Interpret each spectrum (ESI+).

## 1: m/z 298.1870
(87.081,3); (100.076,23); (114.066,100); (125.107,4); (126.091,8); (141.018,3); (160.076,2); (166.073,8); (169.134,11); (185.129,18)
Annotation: Fragments with one fitting formula: 169.134 C9H17N2O+, 114.066 C4H8N3O+. Ranked ion formulas (unconfirmed): C13H24N5O3+ 0.30. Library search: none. It comes off at 0.6 min.

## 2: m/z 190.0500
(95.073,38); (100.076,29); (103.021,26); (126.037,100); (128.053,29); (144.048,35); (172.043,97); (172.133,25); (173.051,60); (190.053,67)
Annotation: No formula scored well. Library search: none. It comes off at 0.6 min.

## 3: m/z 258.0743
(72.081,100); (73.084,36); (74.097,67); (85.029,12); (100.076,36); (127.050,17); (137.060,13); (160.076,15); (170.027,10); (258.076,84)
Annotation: Fragments with one fitting formula: 127.050 C5H7N2O2+, 100.076 C5H10NO+, 85.029 C4H5O2+, 74.097 C4H12N+, 72.081 C4H10N+. No formula scored well. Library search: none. It comes off at 0.6 min.

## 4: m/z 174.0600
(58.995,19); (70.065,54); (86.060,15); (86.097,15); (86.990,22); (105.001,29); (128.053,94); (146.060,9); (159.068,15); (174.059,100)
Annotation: C7H12NO2S+; most likely C7H11NO2S as [M+H]+. No structure assigned. (p = 0.87). It comes off at 0.7 min.
Assigned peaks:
- 58.995 C2H3S+ (C5H9NO2 lost)
- 70.065 C4H8N+ (C3H4O2S lost)
- 86.060 C4H8NO+ (C3H4OS lost)
- 86.097 C5H12N+ (C2O2S lost)
- 86.990 C3H3OS+ (C4H9NO lost)
- 105.001 C3H5O2S+ (C4H7N lost)
- 128.053 C6H10NS+ (CH2O2 lost)
- 174.059 precursor

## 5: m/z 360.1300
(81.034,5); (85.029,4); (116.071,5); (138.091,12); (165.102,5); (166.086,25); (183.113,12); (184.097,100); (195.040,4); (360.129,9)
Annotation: C15H22NO9+; most likely C15H21NO9 as [M+H]+. No structure assigned. (p = 0.81). It comes off at 0.7 min.
Assigned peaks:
- 81.034 C5H5O+
- 116.071 C5H10NO2+
- 138.091 C8H12NO+
- 166.086 C9H12NO2+ (C6H10O7 lost)
- 184.097 C9H14NO3+ (C6H8O6 lost)
- 360.129 precursor

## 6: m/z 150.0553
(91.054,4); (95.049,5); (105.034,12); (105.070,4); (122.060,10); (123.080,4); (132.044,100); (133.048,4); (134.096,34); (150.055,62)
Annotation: C8H8NO2+; most likely C8H7NO2 as [M+H]+. No structure assigned. (p = 0.83). It comes off at 0.7 min.
Assigned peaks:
- 91.054 C7H7+ (CHNO2 lost)
- 95.049 C6H7O+ (C2HNO lost)
- 105.034 C7H5O+ (CH3NO lost)
- 122.060 C7H8NO+ (CO lost)
- 132.044 C8H6NO+ (H2O lost)
- 150.055 precursor

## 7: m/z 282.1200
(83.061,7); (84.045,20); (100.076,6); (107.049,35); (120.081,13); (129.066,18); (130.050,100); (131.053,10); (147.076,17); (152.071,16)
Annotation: C11H16N5O4+; most likely C11H15N5O4 as [M+H]+. No structure assigned. A better scan would help confirm this. (p = 0.71). It comes off at 0.7 min.
Assigned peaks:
- 83.061 C4H7N2+ (C7H9N3O4 lost)
- 84.045 C4H6NO+ (C7H10N4O3 lost)
- 100.076 C5H10NO+ (C6H6N4O3 lost)
- 107.049 C7H7O+ (C4H9N5O3 lost)
- 120.081 C8H10N+ (C3H6N4O4 lost)
- 129.066 C5H9N2O2+ (C6H7N3O2 lost)
- 130.050 C5H8NO3+ (C6H8N4O lost)
- 147.076 C5H11N2O3+ (C6H5N3O lost)
- 152.071 C8H10NO2+ (C3H6N4O2 lost)

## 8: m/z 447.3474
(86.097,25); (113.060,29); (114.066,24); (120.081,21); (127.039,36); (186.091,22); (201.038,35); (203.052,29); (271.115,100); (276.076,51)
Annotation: Fragments with one fitting formula: 127.039 C6H7O3+, 120.081 C8H10N+, 114.066 C4H8N3O+, 113.060 C6H9O2+, 86.097 C5H12N+. No formula scored well. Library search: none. It comes off at 0.7 min.

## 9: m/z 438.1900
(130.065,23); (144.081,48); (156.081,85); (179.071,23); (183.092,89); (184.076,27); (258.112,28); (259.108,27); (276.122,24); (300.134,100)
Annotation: Fragments with one fitting formula: 156.081 C11H10N+, 144.081 C10H10N+, 130.065 C9H8N+. Ranked ion formulas (unconfirmed): C17H32N3O8S+ 0.11. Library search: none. It comes off at 0.7 min.

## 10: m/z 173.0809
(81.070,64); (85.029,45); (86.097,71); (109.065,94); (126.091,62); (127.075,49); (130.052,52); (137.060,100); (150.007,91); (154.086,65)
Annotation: Neutral losses: 2 H2O to 137.060, CH2O2 to 127.075, CH2O2 + H2O to 109.065. Fragments with one fitting formula: 127.075 C7H11O2+, 109.065 C7H9O+, 85.029 C4H5O2+, 81.070 C6H9+. No formula scored well. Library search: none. It comes off at 0.7 min.

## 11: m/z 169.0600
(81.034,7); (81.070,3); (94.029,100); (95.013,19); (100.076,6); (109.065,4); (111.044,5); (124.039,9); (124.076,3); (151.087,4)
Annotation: C7H9N2O3+; most likely C7H8N2O3 as [M+H]+. No structure assigned. (p = 0.88). It comes off at 0.7 min.
Assigned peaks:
- 81.034 C5H5O+ (C2H4N2O2 lost)
- 94.029 C5H4NO+ (C2H5NO2 lost)
- 95.013 C5H3O2+ (C2H6N2O lost)
- 111.044 C6H7O2+ (CH2N2O lost)
- 124.039 C6H6NO2+ (CH3NO lost)

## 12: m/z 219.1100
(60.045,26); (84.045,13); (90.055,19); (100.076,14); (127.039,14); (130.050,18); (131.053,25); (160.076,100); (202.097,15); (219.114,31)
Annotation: Best ion formula, uncertain: C10H16N2NaO2+. Another ion of the same compound would help confirm this. (p = 0.79). It comes off at 0.7 min.
Assigned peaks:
- 60.045 C2H6NO+ (C8H10NNaO lost)
- 84.045 C4H6NO+ (C6H10NNaO lost)
- 90.055 C3H8NO2+ (C7H8NNa lost)
- 100.076 C5H10NO+ (C5H6NNaO lost)
- 130.050 C6H7N2Na+•
- 160.076 C10H10NO+ (H6NNaO lost)

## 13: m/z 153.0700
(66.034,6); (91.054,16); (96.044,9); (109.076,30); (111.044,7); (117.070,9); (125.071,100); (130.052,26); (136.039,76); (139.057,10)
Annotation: No formula scored well. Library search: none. It comes off at 0.8 min.

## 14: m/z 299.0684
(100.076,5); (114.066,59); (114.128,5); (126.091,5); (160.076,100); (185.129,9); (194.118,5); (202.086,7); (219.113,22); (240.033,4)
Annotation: Fragments with one fitting formula: 126.091 C7H12NO+, 100.076 C5H10NO+. No formula scored well. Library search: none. It comes off at 0.8 min.

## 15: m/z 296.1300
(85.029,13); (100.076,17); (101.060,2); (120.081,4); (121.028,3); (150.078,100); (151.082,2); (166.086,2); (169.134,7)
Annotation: Fragments with one fitting formula: 150.078 C6H8N5+, 100.076 C5H10NO+, 85.029 C4H5O2+. No formula scored well. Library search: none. It comes off at 0.8 min.

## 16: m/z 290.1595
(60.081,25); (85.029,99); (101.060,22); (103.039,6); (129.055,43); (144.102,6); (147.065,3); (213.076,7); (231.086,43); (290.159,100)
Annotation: A weak lead: CAR 6:1;O2, C13H23NO6, [M+H]+. (p = 0.58). It comes off at 0.8 min.
Assigned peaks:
- 60.081 C3H10N+
- 85.029 C4H5O2+
- 101.060 C5H9O2+ (C8H15NO4 lost)
- 103.039 C4H7O3+ (C9H17NO3 lost)
- 129.055 C6H9O3+ (C7H15NO3 lost)
- 144.102 C7H14NO2+ (C6H10O4 lost)
- 213.076 C10H13O5+ (C3H11NO lost)
- 231.086 C10H15O6+ (C3H9N lost)
- 290.159 precursor

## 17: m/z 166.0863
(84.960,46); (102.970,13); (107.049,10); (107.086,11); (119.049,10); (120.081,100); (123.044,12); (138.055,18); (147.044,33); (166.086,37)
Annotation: C9H12NO2+; most likely C9H11NO2 as [M+H]+. No structure assigned. (p = 0.82). It comes off at 0.8 min.
Assigned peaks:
- 107.049 C7H7O+ (C2H5NO lost)
- 107.086 C8H11+ (CHNO2 lost)
- 119.049 C8H7O+ (CH5NO lost)
- 120.081 C8H10N+ (CH2O2 lost)
- 123.044 C7H7O2+ (C2H5N lost)
- 138.055 C7H8NO2+ (C2H4 lost)
- 166.086 precursor
Candidates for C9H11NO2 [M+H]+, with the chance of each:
- 34% Phenylalanine, NC(Cc1ccccc1)C(=O)O
- 10% 2,3,6,7-tetrahydro-1H-indole-2-carboxylic acid, O=C(O)C1CC2=C(CCC=C2)N1
- 3% 4,5-bis(ethenyl)-2,3-dihydro-1H-pyrrole-2-carboxylic acid, C=CC1=C(C=C)NC(C(=O)O)C1
- 53% not listed

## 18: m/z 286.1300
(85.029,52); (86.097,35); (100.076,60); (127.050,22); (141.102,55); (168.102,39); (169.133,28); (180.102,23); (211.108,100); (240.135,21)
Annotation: Fragments with one fitting formula: 127.050 C5H7N2O2+, 100.076 C5H10NO+, 86.097 C5H12N+, 85.029 C4H5O2+. No formula scored well. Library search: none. It comes off at 0.8 min.

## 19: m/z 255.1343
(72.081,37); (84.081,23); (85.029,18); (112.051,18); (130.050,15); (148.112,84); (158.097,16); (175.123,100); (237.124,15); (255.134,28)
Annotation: [M+H]+ of C12H18N2O4; best candidate, uncertain: pyrraline, NC(CCCCn1c(C=O)ccc1CO)C(=O)O. (p = 0.65). It comes off at 0.8 min.
Assigned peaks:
- 72.081 C4H10N+ (C8H9NO4 lost)
- 84.081 C5H10N+ (C7H9NO4 lost)
- 85.029 C4H5O2+ (C8H14N2O2 lost)
- 130.050 C5H8NO3+ (C7H11NO lost)
- 148.112 C10H14N+ (C2H5NO4 lost)
- 158.097 C11H12N+ (CH7NO4 lost)
- 175.123 C11H15N2+ (CH4O4 lost)
- 237.124 C12H17N2O3+ (H2O lost)
- 255.134 precursor
Candidates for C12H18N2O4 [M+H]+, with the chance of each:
- 65% pyrraline, NC(CCCCn1c(C=O)ccc1CO)C(=O)O
- 4% NC(CCCCc1cc(CO)[nH]c1C=O)C(=O)O
- 31% not listed

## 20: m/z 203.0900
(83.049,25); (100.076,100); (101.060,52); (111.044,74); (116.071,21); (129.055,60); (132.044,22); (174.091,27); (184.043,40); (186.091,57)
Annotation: Fragments with one fitting formula: 129.055 C6H9O3+, 111.044 C6H7O2+, 101.060 C5H9O2+, 100.076 C5H10NO+, 83.049 C5H7O+. No formula scored well. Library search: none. It comes off at 0.8 min.

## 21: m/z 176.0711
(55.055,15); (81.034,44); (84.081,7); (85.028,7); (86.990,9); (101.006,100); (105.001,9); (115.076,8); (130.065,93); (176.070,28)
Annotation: C10H10NO2+; most likely C10H9NO2 as [M+H]+. No structure assigned. (p = 0.96). It comes off at 0.8 min.
Assigned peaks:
- 55.055 C4H7+ (C6H3NO2 lost)
- 81.034 C5H5O+ (C5H5NO lost)
- 85.028 C4H5O2+ (C6H5N lost)
- 130.065 C9H8N+ (CH2O2 lost)
- 176.070 precursor
Candidates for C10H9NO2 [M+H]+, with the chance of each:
- 36% Indole-3-acetic acid, O=C(O)Cc1c[nH]c2ccccc12
- 4% 1H-indol-3-ylmethyl formate, O=COCc1c[nH]c2ccccc12
- 60% not listed

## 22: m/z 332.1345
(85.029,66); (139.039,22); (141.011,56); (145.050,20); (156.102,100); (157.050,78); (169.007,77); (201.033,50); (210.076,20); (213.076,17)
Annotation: Best ion formula, uncertain: C14H22NO8+. (p = 0.69). It comes off at 0.9 min.
Assigned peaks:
- 85.029 C4H5O2+
- 139.039 C7H7O3+ (C7H15NO5 lost)
- 145.050 C6H9O4+ (C8H13NO4 lost)
- 156.102 C8H14NO2+ (C6H8O6 lost)
- 157.050 C7H9O4+ (C7H13NO4 lost)
- 210.076 C10H12NO4+ (C4H10O4 lost)
- 213.076 C10H13O5+ (C4H9NO3 lost)

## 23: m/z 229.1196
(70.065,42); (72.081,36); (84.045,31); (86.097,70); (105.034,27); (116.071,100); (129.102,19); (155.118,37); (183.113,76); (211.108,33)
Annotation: C10H17N2O4+; most likely C10H16N2O4 as [M+H]+. No structure assigned. Likely class: Carboxylic acids and derivatives. (p = 0.86). It comes off at 0.9 min.
Assigned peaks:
- 70.065 C4H8N+ (C6H9NO4 lost)
- 72.081 C4H10N+ (C6H7NO4 lost)
- 84.045 C4H6NO+ (C6H11NO3 lost)
- 86.097 C5H12N+ (C5H5NO4 lost)
- 105.034 C7H5O+ (C3H12N2O3 lost)
- 116.071 C5H10NO2+ (C5H7NO2 lost)
- 129.102 C6H13N2O+ (C4H4O3 lost)
- 155.118 C8H15N2O+ (C2H2O3 lost)
- 183.113 C9H15N2O2+ (CH2O2 lost)
- 211.108 C10H15N2O3+ (H2O lost)
Candidates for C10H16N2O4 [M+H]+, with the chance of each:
- 23% Pyroglutamylvaline, CC(C)C(NC(=O)C1CCC(=O)N1)C(=O)O
- 3% Hydroxyprolyl-Proline, O=C(O)C1CCCN1C(=O)C1CC(O)CN1
- 3% CC(C)C(N)C(=O)N1C(=O)CCC1C(=O)O
- 71% not listed

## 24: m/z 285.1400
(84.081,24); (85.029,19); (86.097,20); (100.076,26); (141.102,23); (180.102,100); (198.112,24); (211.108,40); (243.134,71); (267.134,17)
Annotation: Fragments with one fitting formula: 141.102 C7H13N2O+, 86.097 C5H12N+, 85.029 C4H5O2+, 84.081 C5H10N+. No formula scored well. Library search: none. It comes off at 0.9 min.

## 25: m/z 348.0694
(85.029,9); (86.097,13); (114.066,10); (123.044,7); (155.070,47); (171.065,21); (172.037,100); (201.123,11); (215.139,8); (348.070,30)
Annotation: C14H15NNaO8+; most likely C14H15NO8 as [M+Na]+. No structure assigned. (p = 0.85). It comes off at 0.9 min.
Assigned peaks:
- 85.029 C4H5O2+
- 123.044 C7H7O2+
- 155.070 C8H11O3+ (C6H4NNaO5 lost)
- 171.065 C8H11O4+ (C6H4NNaO4 lost)
- 172.037 C8H7NNaO2+ (C6H8O6 lost)
- 348.070 precursor

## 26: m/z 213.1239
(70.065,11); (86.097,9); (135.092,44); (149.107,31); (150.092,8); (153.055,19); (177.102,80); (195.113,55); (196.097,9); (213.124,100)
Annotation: C10H17N2O3+; most likely C10H16N2O3 as [M+H]+. No structure assigned. A better scan would help confirm this. (p = 0.73). It comes off at 0.9 min.
Assigned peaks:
- 70.065 C4H8N+ (C6H9NO3 lost)
- 86.097 C5H12N+ (C5H5NO3 lost)
- 135.092 C8H11N2+ (C2H6O3 lost)
- 149.107 C9H13N2+ (CH2O2 + H2O lost)
- 150.092 C9H12NO+ (CH5NO2 lost)
- 153.055 C8H9O3+ (C2H8N2 lost)
- 177.102 C10H13N2O+ (2 H2O lost)
- 195.113 C10H15N2O2+ (H2O lost)
- 196.097 C10H14NO3+ (NH3 lost)
- 213.124 precursor

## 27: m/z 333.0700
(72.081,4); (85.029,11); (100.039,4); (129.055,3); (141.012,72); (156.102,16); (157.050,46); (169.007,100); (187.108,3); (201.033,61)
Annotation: Fragments with one fitting formula: 85.029 C4H5O2+. No formula scored well. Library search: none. It comes off at 0.9 min.

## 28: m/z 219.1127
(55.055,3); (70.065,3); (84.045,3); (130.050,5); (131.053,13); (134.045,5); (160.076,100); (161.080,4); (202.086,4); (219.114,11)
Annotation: [M+H]+ of C12H14N2O2; probably N-Acetylserotonin, CC(=O)NCCc1c[nH]c2ccc(O)cc12 or a near isomer. (p = 0.75). It comes off at 0.9 min.
Assigned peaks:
- 160.076 C10H10NO+ (C2H5NO lost)
- 202.086 C12H12NO2+ (NH3 lost)
- 219.114 precursor
Candidates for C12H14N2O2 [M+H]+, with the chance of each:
- 34% N-Acetylserotonin, CC(=O)NCCc1c[nH]c2ccc(O)cc12
- 66% not listed

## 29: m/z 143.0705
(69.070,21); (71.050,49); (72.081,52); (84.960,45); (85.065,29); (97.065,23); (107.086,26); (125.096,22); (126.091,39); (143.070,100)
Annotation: Neutral losses: CH2O2 to 97.065, C2H2O3 to 69.070. Fragments with one fitting formula: 97.065 C6H9O+, 85.065 C5H9O+, 71.050 C4H7O+, 69.070 C5H9+. No formula scored well. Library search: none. It comes off at 0.9 min.

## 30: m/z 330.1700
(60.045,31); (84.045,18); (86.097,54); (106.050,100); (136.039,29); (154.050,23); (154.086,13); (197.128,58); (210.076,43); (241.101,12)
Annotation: Best ion formula, uncertain: C19H24NO4+. Another ion of the same compound would help confirm this. (p = 0.53). It comes off at 0.9 min.
Assigned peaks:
- 60.045 C2H6NO+
- 84.045 C4H6NO+
- 86.097 C5H12N+
- 106.050 C3H8NO3+
- 136.039 C7H6NO2+ (C12H18O2 lost)
- 154.050 C7H8NO3+ (C12H16O lost)
- 154.086 C8H12NO2+ (C11H12O2 lost)
- 210.076 C10H12NO4+ (C9H12 lost)
- 241.101 C19H13+ (H11NO4 lost)

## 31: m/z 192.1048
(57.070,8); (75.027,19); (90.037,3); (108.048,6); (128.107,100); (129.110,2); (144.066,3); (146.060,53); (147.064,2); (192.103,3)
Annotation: C8H18NO2S+; most likely C8H17NO2S as [M+H]+. No structure assigned. (p = 0.71). It comes off at 1.0 min.
Assigned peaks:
- 57.070 C4H9+ (C4H9NO2S lost)
- 75.027 C3H7S+ (C5H11NO2 lost)
- 108.048 C3H10NOS+ (C5H8O lost)
- 128.107 C7H14NO+ (CH4OS lost)

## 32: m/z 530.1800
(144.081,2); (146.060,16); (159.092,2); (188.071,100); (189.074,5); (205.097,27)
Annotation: Ranked ion formulas (unconfirmed): C22H32N3O10S+ 0.34. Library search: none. It comes off at 1.0 min.

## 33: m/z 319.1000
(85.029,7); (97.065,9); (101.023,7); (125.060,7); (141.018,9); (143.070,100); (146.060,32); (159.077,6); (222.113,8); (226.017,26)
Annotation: Fragments with one fitting formula: 159.077 C6H11N2O3+, 143.070 C7H11O3+, 125.060 C7H9O2+, 101.023 C4H5O3+, 97.065 C6H9O+, 85.029 C4H5O2+. No formula scored well. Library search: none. It comes off at 1.0 min.

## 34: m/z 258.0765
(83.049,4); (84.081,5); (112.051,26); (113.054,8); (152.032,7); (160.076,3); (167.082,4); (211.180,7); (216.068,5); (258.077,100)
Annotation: Ion formula C9H17NNaO4S+; adduct and structure open. Another ion of the same compound would help confirm this. It comes off at 1.0 min.

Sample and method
Species: Homo sapiens
Mass spectrometer: Q Exactive
Study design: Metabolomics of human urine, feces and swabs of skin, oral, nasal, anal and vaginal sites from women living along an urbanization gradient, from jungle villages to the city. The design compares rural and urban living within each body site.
Method: C18 positive ESI, Q Exactive
Extract: methanol
Material: urine
Clinical group: healthy
Data set: Amerindians UrbanizationGradient
